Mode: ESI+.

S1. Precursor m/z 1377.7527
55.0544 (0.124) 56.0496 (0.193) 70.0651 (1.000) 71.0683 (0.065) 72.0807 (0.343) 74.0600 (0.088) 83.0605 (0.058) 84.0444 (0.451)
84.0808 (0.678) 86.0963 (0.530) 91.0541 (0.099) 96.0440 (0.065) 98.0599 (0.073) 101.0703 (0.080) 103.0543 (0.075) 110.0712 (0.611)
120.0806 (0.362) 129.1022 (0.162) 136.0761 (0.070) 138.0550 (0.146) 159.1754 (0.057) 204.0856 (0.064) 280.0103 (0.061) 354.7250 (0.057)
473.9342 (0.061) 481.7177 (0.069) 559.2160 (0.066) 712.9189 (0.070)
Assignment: Small ions: 138.0550 C7H8NO2+, 136.0761 C8H10NO+, 129.1022 C6H13N2O+, 120.0806 C8H10N+, 110.0712 C5H8N3+, 103.0543 C8H7+, 98.0599 C5H8NO+, 96.0440 C5H6NO+, 91.0541 C7H7+, 86.0963 C5H12N+, 84.0808 C5H10N+, 84.0444 C4H6NO+, 83.0605 C4H7N2+, 74.0600 C3H8NO+, 72.0807 C4H10N+, 70.0651 C4H8N+, 56.0496 C3H6N+, 55.0544 C4H7+. Possible markers: 120.0806 (phenylalanine immonium), 110.0712 (histidine immonium), 86.0963 (leucine or isoleucine immonium). RT = 5.3 min

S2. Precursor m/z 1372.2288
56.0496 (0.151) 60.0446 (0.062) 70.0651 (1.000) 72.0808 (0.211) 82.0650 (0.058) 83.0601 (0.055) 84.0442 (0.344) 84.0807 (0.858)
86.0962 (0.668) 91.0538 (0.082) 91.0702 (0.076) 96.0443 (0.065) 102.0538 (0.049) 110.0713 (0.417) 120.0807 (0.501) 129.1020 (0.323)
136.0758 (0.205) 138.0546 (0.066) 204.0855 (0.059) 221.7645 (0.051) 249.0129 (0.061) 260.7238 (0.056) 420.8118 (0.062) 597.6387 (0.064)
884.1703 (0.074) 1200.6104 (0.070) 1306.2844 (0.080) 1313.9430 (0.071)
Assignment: Small ions: 138.0546 C7H8NO2+, 136.0758 C8H10NO+, 129.1020 C6H13N2O+, 120.0807 C8H10N+, 110.0713 C5H8N3+, 96.0443 C5H6NO+, 91.0538 C7H7+, 86.0962 C5H12N+, 84.0807 C5H10N+, 84.0442 C4H6NO+, 83.0601 C4H7N2+, 82.0650 C5H8N+, 72.0808 C4H10N+, 70.0651 C4H8N+, 60.0446 C2H6NO+, 56.0496 C3H6N+. Possible markers: 136.0758 (tyrosine immonium), 120.0807 (phenylalanine immonium), 110.0713 (histidine immonium). RT = 5.2 min

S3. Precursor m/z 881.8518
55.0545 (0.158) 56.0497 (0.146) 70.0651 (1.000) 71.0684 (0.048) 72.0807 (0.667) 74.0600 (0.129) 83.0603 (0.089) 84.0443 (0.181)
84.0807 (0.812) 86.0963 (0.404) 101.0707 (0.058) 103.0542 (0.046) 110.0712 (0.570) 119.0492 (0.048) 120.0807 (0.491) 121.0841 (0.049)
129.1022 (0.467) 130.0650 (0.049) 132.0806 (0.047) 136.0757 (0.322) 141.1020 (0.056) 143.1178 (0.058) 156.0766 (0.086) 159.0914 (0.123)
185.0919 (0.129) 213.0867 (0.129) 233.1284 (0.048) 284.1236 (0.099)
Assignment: Small ions: 159.0914 C10H11N2+, 156.0766 C6H10N3O2+, 143.1178 C7H15N2O+, 141.1020 C7H13N2O+, 136.0757 C8H10NO+, 129.1022 C6H13N2O+, 120.0807 C8H10N+, 110.0712 C5H8N3+, 101.0707 C4H9N2O+, 86.0963 C5H12N+, 84.0807 C5H10N+, 84.0443 C4H6NO+, 83.0603 C4H7N2+, 74.0600 C3H8NO+, 72.0807 C4H10N+, 70.0651 C4H8N+, 56.0497 C3H6N+, 55.0545 C4H7+. Possible markers: 136.0757 (tyrosine immonium), 120.0807 (phenylalanine immonium), 110.0712 (histidine immonium). RT = 5.3 min

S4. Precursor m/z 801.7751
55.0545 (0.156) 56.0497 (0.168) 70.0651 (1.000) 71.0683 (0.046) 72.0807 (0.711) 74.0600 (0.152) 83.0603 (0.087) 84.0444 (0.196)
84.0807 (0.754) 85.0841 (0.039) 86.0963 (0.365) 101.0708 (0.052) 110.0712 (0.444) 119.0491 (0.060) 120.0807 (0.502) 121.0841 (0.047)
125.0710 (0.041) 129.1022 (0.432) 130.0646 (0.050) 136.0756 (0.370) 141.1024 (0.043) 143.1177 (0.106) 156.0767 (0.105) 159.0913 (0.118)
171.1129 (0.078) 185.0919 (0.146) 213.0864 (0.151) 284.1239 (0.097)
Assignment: Small ions: 171.1129 C8H15N2O2+, 159.0913 C10H11N2+, 156.0767 C6H10N3O2+, 143.1177 C7H15N2O+, 136.0756 C8H10NO+, 129.1022 C6H13N2O+, 120.0807 C8H10N+, 110.0712 C5H8N3+, 101.0708 C4H9N2O+, 86.0963 C5H12N+, 84.0807 C5H10N+, 84.0444 C4H6NO+, 83.0603 C4H7N2+, 74.0600 C3H8NO+, 72.0807 C4H10N+, 70.0651 C4H8N+, 56.0497 C3H6N+, 55.0545 C4H7+. Possible markers: 136.0756 (tyrosine immonium), 120.0807 (phenylalanine immonium), 110.0712 (histidine immonium). RT = 5.4 min

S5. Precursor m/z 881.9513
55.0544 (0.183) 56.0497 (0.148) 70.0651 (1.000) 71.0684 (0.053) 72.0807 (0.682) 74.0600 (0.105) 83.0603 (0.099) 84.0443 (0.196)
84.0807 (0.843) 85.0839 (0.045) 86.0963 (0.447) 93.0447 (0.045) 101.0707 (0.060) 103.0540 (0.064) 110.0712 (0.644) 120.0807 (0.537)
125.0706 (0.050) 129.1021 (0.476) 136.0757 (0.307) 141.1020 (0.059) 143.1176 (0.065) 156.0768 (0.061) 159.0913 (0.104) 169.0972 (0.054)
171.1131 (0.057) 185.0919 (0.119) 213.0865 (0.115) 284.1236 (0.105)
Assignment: Small ions: 171.1131 C8H15N2O2+, 169.0972 C8H13N2O2+, 159.0913 C10H11N2+, 156.0768 C6H10N3O2+, 143.1176 C7H15N2O+, 141.1020 C7H13N2O+, 136.0757 C8H10NO+, 129.1021 C6H13N2O+, 125.0706 C6H9N2O+, 120.0807 C8H10N+, 110.0712 C5H8N3+, 103.0540 C8H7+, 101.0707 C4H9N2O+, 86.0963 C5H12N+, 84.0807 C5H10N+, 84.0443 C4H6NO+, 83.0603 C4H7N2+, 74.0600 C3H8NO+, 72.0807 C4H10N+, 70.0651 C4H8N+, 56.0497 C3H6N+, 55.0544 C4H7+. Possible markers: 136.0757 (tyrosine immonium), 120.0807 (phenylalanine immonium), 110.0712 (histidine immonium). RT = 5.3 min

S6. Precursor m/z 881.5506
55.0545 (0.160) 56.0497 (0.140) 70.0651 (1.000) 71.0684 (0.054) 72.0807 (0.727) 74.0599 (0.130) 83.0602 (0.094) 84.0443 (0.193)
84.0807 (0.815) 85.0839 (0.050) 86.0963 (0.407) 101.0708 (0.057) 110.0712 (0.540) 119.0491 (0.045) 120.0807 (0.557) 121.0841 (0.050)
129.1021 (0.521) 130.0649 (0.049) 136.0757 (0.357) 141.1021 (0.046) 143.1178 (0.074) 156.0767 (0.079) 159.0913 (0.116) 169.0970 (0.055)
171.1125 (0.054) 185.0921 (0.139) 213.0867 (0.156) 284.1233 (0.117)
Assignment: Small ions: 171.1125 C8H15N2O2+, 169.0970 C8H13N2O2+, 159.0913 C10H11N2+, 156.0767 C6H10N3O2+, 143.1178 C7H15N2O+, 136.0757 C8H10NO+, 129.1021 C6H13N2O+, 120.0807 C8H10N+, 110.0712 C5H8N3+, 101.0708 C4H9N2O+, 86.0963 C5H12N+, 84.0807 C5H10N+, 84.0443 C4H6NO+, 83.0602 C4H7N2+, 74.0599 C3H8NO+, 72.0807 C4H10N+, 70.0651 C4H8N+, 56.0497 C3H6N+, 55.0545 C4H7+. Possible markers: 136.0757 (tyrosine immonium), 120.0807 (phenylalanine immonium), 110.0712 (histidine immonium). RT = 5.3 min

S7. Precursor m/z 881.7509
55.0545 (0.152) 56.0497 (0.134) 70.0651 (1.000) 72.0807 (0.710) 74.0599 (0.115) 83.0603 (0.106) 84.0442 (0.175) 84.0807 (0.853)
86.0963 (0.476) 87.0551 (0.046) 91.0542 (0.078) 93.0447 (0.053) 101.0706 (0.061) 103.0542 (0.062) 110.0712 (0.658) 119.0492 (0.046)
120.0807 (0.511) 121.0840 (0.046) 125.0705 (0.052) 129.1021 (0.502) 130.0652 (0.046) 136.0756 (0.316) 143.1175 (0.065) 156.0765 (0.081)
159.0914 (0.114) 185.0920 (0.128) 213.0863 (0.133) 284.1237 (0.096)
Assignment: Small ions: 159.0914 C10H11N2+, 156.0765 C6H10N3O2+, 143.1175 C7H15N2O+, 136.0756 C8H10NO+, 129.1021 C6H13N2O+, 125.0705 C6H9N2O+, 120.0807 C8H10N+, 110.0712 C5H8N3+, 103.0542 C8H7+, 101.0706 C4H9N2O+, 93.0447 C5H5N2+, 91.0542 C7H7+, 86.0963 C5H12N+, 84.0807 C5H10N+, 84.0442 C4H6NO+, 83.0603 C4H7N2+, 74.0599 C3H8NO+, 72.0807 C4H10N+, 70.0651 C4H8N+, 56.0497 C3H6N+, 55.0545 C4H7+. Possible markers: 136.0756 (tyrosine immonium), 120.0807 (phenylalanine immonium), 110.0712 (histidine immonium). RT = 5.2 min

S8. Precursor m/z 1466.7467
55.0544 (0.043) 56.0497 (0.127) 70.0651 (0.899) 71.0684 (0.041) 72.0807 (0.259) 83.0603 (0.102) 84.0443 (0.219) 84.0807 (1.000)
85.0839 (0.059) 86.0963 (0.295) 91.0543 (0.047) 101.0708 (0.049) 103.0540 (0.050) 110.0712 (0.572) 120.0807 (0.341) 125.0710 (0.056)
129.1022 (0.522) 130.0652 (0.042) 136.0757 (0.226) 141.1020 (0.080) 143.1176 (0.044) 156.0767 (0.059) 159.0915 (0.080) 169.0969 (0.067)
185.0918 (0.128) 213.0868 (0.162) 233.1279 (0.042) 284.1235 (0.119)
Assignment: Small ions: 169.0969 C8H13N2O2+, 159.0915 C10H11N2+, 156.0767 C6H10N3O2+, 141.1020 C7H13N2O+, 136.0757 C8H10NO+, 129.1022 C6H13N2O+, 125.0710 C6H9N2O+, 120.0807 C8H10N+, 110.0712 C5H8N3+, 86.0963 C5H12N+, 84.0807 C5H10N+, 84.0443 C4H6NO+, 83.0603 C4H7N2+, 72.0807 C4H10N+, 70.0651 C4H8N+, 56.0497 C3H6N+. Possible markers: 136.0757 (tyrosine immonium), 120.0807 (phenylalanine immonium), 110.0712 (histidine immonium). RT = 5.4 min

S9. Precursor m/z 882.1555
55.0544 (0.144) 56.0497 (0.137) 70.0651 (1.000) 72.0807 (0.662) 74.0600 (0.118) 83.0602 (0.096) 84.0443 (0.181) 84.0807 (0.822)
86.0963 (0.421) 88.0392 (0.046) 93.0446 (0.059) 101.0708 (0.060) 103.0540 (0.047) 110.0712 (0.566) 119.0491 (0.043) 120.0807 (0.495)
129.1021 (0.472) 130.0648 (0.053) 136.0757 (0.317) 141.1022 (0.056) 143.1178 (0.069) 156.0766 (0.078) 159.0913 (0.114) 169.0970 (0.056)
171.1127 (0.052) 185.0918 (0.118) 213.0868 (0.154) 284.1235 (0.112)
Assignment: Small ions: 171.1127 C8H15N2O2+, 169.0970 C8H13N2O2+, 159.0913 C10H11N2+, 156.0766 C6H10N3O2+, 143.1178 C7H15N2O+, 141.1022 C7H13N2O+, 136.0757 C8H10NO+, 130.0648 C9H8N+, 129.1021 C6H13N2O+, 120.0807 C8H10N+, 110.0712 C5H8N3+, 101.0708 C4H9N2O+, 93.0446 C5H5N2+, 86.0963 C5H12N+, 84.0807 C5H10N+, 84.0443 C4H6NO+, 83.0602 C4H7N2+, 74.0600 C3H8NO+, 72.0807 C4H10N+, 70.0651 C4H8N+, 56.0497 C3H6N+, 55.0544 C4H7+. Possible markers: 136.0757 (tyrosine immonium), 120.0807 (phenylalanine immonium), 110.0712 (histidine immonium). RT = 5.3 min

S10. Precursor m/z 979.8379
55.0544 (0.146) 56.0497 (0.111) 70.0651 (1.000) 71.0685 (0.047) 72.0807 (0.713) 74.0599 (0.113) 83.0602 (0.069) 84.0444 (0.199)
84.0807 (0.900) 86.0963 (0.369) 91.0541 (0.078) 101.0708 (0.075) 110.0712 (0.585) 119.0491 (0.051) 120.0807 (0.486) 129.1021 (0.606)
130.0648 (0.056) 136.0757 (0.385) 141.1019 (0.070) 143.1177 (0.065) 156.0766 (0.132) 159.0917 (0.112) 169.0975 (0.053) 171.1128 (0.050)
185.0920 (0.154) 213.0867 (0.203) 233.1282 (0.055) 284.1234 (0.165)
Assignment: Small ions: 171.1128 C8H15N2O2+, 169.0975 C8H13N2O2+, 159.0917 C10H11N2+, 156.0766 C6H10N3O2+, 143.1177 C7H15N2O+, 141.1019 C7H13N2O+, 136.0757 C8H10NO+, 130.0648 C9H8N+, 129.1021 C6H13N2O+, 120.0807 C8H10N+, 110.0712 C5H8N3+, 101.0708 C4H9N2O+, 91.0541 C7H7+, 86.0963 C5H12N+, 84.0807 C5H10N+, 84.0444 C4H6NO+, 83.0602 C4H7N2+, 74.0599 C3H8NO+, 72.0807 C4H10N+, 70.0651 C4H8N+, 56.0497 C3H6N+, 55.0544 C4H7+. Possible markers: 136.0757 (tyrosine immonium), 120.0807 (phenylalanine immonium), 110.0712 (histidine immonium). RT = 5.3 min

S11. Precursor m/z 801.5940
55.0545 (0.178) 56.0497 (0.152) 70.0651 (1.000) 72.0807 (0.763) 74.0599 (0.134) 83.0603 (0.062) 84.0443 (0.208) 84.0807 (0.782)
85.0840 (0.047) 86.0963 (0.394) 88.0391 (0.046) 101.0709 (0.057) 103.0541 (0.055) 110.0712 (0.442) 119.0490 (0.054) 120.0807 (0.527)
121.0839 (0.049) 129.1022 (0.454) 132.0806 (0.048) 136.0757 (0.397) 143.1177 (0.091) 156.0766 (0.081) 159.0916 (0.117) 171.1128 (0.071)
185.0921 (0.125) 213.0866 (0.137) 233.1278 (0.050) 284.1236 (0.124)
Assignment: Small ions: 171.1128 C8H15N2O2+, 159.0916 C10H11N2+, 156.0766 C6H10N3O2+, 143.1177 C7H15N2O+, 136.0757 C8H10NO+, 129.1022 C6H13N2O+, 120.0807 C8H10N+, 110.0712 C5H8N3+, 103.0541 C8H7+, 101.0709 C4H9N2O+, 86.0963 C5H12N+, 84.0807 C5H10N+, 84.0443 C4H6NO+, 83.0603 C4H7N2+, 74.0599 C3H8NO+, 72.0807 C4H10N+, 70.0651 C4H8N+, 56.0497 C3H6N+, 55.0545 C4H7+. Possible markers: 136.0757 (tyrosine immonium), 120.0807 (phenylalanine immonium), 110.0712 (histidine immonium). RT = 5.3 min

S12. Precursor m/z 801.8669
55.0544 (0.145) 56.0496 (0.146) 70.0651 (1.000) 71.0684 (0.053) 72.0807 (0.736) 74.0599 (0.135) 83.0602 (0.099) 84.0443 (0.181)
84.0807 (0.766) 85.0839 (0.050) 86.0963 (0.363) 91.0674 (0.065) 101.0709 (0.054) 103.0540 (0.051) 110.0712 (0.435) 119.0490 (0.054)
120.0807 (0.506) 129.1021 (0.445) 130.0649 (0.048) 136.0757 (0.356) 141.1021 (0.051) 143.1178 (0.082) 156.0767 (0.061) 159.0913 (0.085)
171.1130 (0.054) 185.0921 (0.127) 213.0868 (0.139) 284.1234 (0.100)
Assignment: Small ions: 171.1130 C8H15N2O2+, 159.0913 C10H11N2+, 156.0767 C6H10N3O2+, 143.1178 C7H15N2O+, 141.1021 C7H13N2O+, 136.0757 C8H10NO+, 129.1021 C6H13N2O+, 120.0807 C8H10N+, 110.0712 C5H8N3+, 103.0540 C8H7+, 101.0709 C4H9N2O+, 86.0963 C5H12N+, 84.0807 C5H10N+, 84.0443 C4H6NO+, 83.0602 C4H7N2+, 74.0599 C3H8NO+, 72.0807 C4H10N+, 70.0651 C4H8N+, 56.0496 C3H6N+, 55.0544 C4H7+. Possible markers: 136.0757 (tyrosine immonium), 120.0807 (phenylalanine immonium), 110.0712 (histidine immonium). RT = 5.3 min

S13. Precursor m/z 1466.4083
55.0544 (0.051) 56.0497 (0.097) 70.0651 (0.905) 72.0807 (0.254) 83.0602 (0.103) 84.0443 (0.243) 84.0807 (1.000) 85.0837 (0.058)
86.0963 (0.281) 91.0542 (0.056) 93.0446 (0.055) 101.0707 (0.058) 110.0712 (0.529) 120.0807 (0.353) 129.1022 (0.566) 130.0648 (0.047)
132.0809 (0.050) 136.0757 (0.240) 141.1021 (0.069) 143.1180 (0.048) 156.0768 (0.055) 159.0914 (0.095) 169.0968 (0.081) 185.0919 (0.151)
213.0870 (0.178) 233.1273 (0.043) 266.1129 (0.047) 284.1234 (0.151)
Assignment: Small ions: 169.0968 C8H13N2O2+, 159.0914 C10H11N2+, 156.0768 C6H10N3O2+, 141.1021 C7H13N2O+, 136.0757 C8H10NO+, 129.1022 C6H13N2O+, 120.0807 C8H10N+, 110.0712 C5H8N3+, 101.0707 C4H9N2O+, 93.0446 C5H5N2+, 91.0542 C7H7+, 86.0963 C5H12N+, 84.0807 C5H10N+, 84.0443 C4H6NO+, 83.0602 C4H7N2+, 72.0807 C4H10N+, 70.0651 C4H8N+, 56.0497 C3H6N+, 55.0544 C4H7+. Possible markers: 136.0757 (tyrosine immonium), 120.0807 (phenylalanine immonium), 110.0712 (histidine immonium). RT = 5.3 min

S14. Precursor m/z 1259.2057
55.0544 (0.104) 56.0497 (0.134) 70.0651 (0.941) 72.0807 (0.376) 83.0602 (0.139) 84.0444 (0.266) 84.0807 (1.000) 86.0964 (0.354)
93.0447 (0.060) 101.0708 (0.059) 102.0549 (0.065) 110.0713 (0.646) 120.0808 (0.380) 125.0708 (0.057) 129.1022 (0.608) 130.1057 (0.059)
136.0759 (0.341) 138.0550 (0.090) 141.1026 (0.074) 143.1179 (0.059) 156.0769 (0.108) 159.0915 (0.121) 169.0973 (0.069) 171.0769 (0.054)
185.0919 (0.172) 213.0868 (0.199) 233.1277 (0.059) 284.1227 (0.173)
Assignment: Small ions: 169.0973 C8H13N2O2+, 159.0915 C10H11N2+, 156.0769 C6H10N3O2+, 143.1179 C7H15N2O+, 141.1026 C7H13N2O+, 138.0550 C7H8NO2+, 136.0759 C8H10NO+, 129.1022 C6H13N2O+, 125.0708 C6H9N2O+, 120.0808 C8H10N+, 110.0713 C5H8N3+, 102.0549 C4H8NO2+, 101.0708 C4H9N2O+, 93.0447 C5H5N2+, 86.0964 C5H12N+, 84.0807 C5H10N+, 84.0444 C4H6NO+, 83.0602 C4H7N2+, 72.0807 C4H10N+, 70.0651 C4H8N+, 56.0497 C3H6N+, 55.0544 C4H7+. Possible markers: 136.0759 (tyrosine immonium), 120.0808 (phenylalanine immonium), 110.0713 (histidine immonium). RT = 5.3 min

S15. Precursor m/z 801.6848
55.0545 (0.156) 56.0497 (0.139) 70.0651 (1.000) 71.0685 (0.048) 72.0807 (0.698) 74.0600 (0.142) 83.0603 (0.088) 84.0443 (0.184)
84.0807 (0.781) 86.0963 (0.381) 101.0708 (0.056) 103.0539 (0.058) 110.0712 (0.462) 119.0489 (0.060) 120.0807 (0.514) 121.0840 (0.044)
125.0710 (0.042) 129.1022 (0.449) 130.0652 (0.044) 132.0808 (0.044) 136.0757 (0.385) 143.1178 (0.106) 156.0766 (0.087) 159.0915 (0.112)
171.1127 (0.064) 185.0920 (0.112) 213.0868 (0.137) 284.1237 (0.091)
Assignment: Small ions: 171.1127 C8H15N2O2+, 159.0915 C10H11N2+, 156.0766 C6H10N3O2+, 143.1178 C7H15N2O+, 136.0757 C8H10NO+, 129.1022 C6H13N2O+, 120.0807 C8H10N+, 110.0712 C5H8N3+, 103.0539 C8H7+, 101.0708 C4H9N2O+, 86.0963 C5H12N+, 84.0807 C5H10N+, 84.0443 C4H6NO+, 83.0603 C4H7N2+, 74.0600 C3H8NO+, 72.0807 C4H10N+, 70.0651 C4H8N+, 56.0497 C3H6N+, 55.0545 C4H7+. Possible markers: 136.0757 (tyrosine immonium), 120.0807 (phenylalanine immonium), 110.0712 (histidine immonium). RT = 5.3 min

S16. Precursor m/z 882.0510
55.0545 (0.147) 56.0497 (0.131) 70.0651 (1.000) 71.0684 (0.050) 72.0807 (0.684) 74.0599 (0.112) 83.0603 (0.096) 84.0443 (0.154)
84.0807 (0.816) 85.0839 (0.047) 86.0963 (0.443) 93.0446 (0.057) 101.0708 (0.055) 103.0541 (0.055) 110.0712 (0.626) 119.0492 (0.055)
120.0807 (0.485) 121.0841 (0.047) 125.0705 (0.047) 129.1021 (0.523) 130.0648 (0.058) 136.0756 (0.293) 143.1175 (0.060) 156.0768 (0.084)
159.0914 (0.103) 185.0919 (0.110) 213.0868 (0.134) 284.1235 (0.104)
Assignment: Small ions: 159.0914 C10H11N2+, 156.0768 C6H10N3O2+, 143.1175 C7H15N2O+, 136.0756 C8H10NO+, 130.0648 C9H8N+, 129.1021 C6H13N2O+, 120.0807 C8H10N+, 110.0712 C5H8N3+, 103.0541 C8H7+, 101.0708 C4H9N2O+, 93.0446 C5H5N2+, 86.0963 C5H12N+, 84.0807 C5H10N+, 84.0443 C4H6NO+, 83.0603 C4H7N2+, 74.0599 C3H8NO+, 72.0807 C4H10N+, 70.0651 C4H8N+, 56.0497 C3H6N+, 55.0545 C4H7+. Possible markers: 136.0756 (tyrosine immonium), 120.0807 (phenylalanine immonium), 110.0712 (histidine immonium). RT = 5.3 min

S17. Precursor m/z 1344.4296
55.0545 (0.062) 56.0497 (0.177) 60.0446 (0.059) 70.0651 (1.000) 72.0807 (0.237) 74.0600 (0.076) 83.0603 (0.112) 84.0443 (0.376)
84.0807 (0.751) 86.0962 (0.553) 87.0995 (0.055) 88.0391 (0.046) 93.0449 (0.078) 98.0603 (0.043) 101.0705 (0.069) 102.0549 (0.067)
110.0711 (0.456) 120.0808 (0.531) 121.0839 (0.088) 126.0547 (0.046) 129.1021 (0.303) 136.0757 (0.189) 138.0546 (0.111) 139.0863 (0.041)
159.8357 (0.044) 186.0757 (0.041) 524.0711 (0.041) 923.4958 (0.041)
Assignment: Small ions: 138.0546 C7H8NO2+, 136.0757 C8H10NO+, 129.1021 C6H13N2O+, 120.0808 C8H10N+, 110.0711 C5H8N3+, 102.0549 C4H8NO2+, 101.0705 C4H9N2O+, 93.0449 C5H5N2+, 86.0962 C5H12N+, 84.0807 C5H10N+, 84.0443 C4H6NO+, 83.0603 C4H7N2+, 74.0600 C3H8NO+, 72.0807 C4H10N+, 70.0651 C4H8N+, 60.0446 C2H6NO+, 56.0497 C3H6N+, 55.0545 C4H7+. Possible markers: 136.0757 (tyrosine immonium), 120.0808 (phenylalanine immonium), 110.0711 (histidine immonium). RT = 5.3 min

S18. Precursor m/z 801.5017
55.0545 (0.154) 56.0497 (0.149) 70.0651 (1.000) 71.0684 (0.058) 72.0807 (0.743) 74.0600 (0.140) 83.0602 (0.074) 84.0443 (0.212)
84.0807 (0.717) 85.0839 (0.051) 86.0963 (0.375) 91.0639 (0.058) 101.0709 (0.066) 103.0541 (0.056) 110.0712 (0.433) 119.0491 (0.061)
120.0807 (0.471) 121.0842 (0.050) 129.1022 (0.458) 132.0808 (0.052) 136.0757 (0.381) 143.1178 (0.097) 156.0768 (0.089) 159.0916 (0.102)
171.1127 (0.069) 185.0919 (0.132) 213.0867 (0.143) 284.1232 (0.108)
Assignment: Small ions: 171.1127 C8H15N2O2+, 159.0916 C10H11N2+, 156.0768 C6H10N3O2+, 143.1178 C7H15N2O+, 136.0757 C8H10NO+, 132.0808 C9H10N+, 129.1022 C6H13N2O+, 120.0807 C8H10N+, 110.0712 C5H8N3+, 103.0541 C8H7+, 101.0709 C4H9N2O+, 86.0963 C5H12N+, 84.0807 C5H10N+, 84.0443 C4H6NO+, 83.0602 C4H7N2+, 74.0600 C3H8NO+, 72.0807 C4H10N+, 70.0651 C4H8N+, 56.0497 C3H6N+, 55.0545 C4H7+. Possible markers: 136.0757 (tyrosine immonium), 120.0807 (phenylalanine immonium), 110.0712 (histidine immonium). RT = 5.3 min

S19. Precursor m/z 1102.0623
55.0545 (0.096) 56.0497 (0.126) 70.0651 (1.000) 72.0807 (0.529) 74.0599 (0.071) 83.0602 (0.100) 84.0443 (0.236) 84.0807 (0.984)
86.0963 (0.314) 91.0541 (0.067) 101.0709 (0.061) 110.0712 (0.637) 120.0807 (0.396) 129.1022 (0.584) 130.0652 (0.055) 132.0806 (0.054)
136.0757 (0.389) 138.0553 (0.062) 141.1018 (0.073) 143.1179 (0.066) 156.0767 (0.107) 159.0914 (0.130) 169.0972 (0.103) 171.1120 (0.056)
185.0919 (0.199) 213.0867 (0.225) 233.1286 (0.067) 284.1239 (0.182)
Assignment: Small ions: 169.0972 C8H13N2O2+, 159.0914 C10H11N2+, 156.0767 C6H10N3O2+, 143.1179 C7H15N2O+, 141.1018 C7H13N2O+, 138.0553 C7H8NO2+, 136.0757 C8H10NO+, 132.0806 C9H10N+, 130.0652 C9H8N+, 129.1022 C6H13N2O+, 120.0807 C8H10N+, 110.0712 C5H8N3+, 101.0709 C4H9N2O+, 91.0541 C7H7+, 86.0963 C5H12N+, 84.0807 C5H10N+, 84.0443 C4H6NO+, 83.0602 C4H7N2+, 74.0599 C3H8NO+, 72.0807 C4H10N+, 70.0651 C4H8N+, 56.0497 C3H6N+, 55.0545 C4H7+. Possible markers: 136.0757 (tyrosine immonium), 120.0807 (phenylalanine immonium), 110.0712 (histidine immonium). RT = 5.3 min

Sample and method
Species: Mus musculus
MS platform: Q Exactive
Run details: material: blood serum; extract: 70% methanol
Data set: BAAT knockout mouse metabolome
Tags: Mouse, bile acid, BAAT
Accession: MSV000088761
